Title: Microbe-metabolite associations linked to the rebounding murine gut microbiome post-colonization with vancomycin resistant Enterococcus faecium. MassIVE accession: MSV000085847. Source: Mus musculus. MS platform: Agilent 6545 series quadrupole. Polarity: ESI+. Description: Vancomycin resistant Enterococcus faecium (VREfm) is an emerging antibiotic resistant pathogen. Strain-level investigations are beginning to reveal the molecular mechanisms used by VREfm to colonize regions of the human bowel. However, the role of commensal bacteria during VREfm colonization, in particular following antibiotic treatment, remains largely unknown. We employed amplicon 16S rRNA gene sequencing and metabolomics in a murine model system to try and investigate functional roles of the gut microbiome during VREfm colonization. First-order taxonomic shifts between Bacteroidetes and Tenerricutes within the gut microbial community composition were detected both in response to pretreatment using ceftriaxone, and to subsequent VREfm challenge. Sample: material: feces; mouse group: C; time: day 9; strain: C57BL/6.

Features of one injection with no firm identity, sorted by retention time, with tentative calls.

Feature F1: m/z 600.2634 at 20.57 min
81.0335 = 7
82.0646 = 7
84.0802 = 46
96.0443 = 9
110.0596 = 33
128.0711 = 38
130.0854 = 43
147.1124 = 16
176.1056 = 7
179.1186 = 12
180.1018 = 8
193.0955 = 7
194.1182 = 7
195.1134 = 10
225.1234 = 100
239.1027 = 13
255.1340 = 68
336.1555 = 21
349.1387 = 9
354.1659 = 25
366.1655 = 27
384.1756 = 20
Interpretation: Ion C23H42N3O15+, likely [M+H]+ of C23H41N3O15; structure open. A better scan would help confirm this.
Assigned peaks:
  354.1659 C18H26O7+•
  255.1340 C12H19N2O4+
  239.1027 C11H15N2O4+
  225.1234 C11H17N2O3+
  180.1018 C10H14NO2+
  176.1056 C11H14NO+
  147.1124 C6H15N2O2+
  130.0854 C6H12NO2+
  128.0711 C6H10NO2+
  110.0596 C6H8NO+
  96.0443 C5H6NO+
  84.0802 C5H10N+
  82.0646 C5H8N+
  81.0335 C5H5O+

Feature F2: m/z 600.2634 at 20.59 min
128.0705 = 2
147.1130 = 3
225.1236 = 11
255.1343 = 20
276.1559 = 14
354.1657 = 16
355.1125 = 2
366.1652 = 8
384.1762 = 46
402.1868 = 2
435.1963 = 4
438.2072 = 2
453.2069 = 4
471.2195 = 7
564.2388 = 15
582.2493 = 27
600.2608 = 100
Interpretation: Ion C23H42N3O15+, likely [M+H]+ of C23H41N3O15; structure open.
Assigned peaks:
  600.2608 C23H42N3O15+ precursor
  582.2493 C23H40N3O14+ loss of H2O
  564.2388 C23H38N3O13+ loss of 2 H2O
  471.2195 C21H33N3O9+•
  453.2069 C18H33N2O11+
  438.2072 C17H32N3O10+
  435.1963 C18H31N2O10+
  402.1868 C17H28N3O8+
  384.1762 C19H28O8+•
  354.1657 C18H26O7+•
  225.1236 C11H17N2O3+
  147.1130 C6H15N2O2+
  128.0705 C6H10NO2+

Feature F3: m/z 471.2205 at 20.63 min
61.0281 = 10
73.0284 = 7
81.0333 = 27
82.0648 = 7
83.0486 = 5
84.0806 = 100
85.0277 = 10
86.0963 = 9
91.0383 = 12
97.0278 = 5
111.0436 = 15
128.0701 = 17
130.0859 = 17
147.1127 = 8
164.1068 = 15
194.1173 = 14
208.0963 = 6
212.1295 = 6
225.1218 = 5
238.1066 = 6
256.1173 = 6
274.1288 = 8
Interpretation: Best ion formula, uncertain: C18H35N2O12+.
Candidates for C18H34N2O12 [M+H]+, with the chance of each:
  NC(CCCCNCC(=O)C(O)C(OC1OC(CO)C(O)C(O)C1O)C(O)CO)C(=O)O: 18%
  NC(CCCCNCC1(O)OCC(O)C(OC2OC(CO)C(O)C(O)C2O)C1O)C(=O)O: 5%
  O=C(O)C(CCCCNCC(=O)C(O)C(O)C(O)CO)NCC(=O)C(O)C(O)C(O)CO: 3%
  none of these: 74%
Assigned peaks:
  274.1288 C12H20NO6+
  256.1173 C12H18NO5+
  238.1066 C12H16NO4+
  225.1218 C11H17N2O3+
  208.0963 C11H14NO3+
  194.1173 C11H16NO2+
  164.1068 C10H14NO+
  147.1127 C6H15N2O2+
  130.0859 C6H12NO2+
  128.0701 C6H10NO2+
  111.0436 C6H7O2+
  97.0278 C5H5O2+
  91.0383 C3H7O3+
  86.0963 C5H12N+
  85.0277 C4H5O2+
  84.0806 C5H10N+
  83.0486 C5H7O+
  82.0648 C5H8N+
  81.0333 C5H5O+
  73.0284 C3H5O2+
  61.0281 C2H5O2+
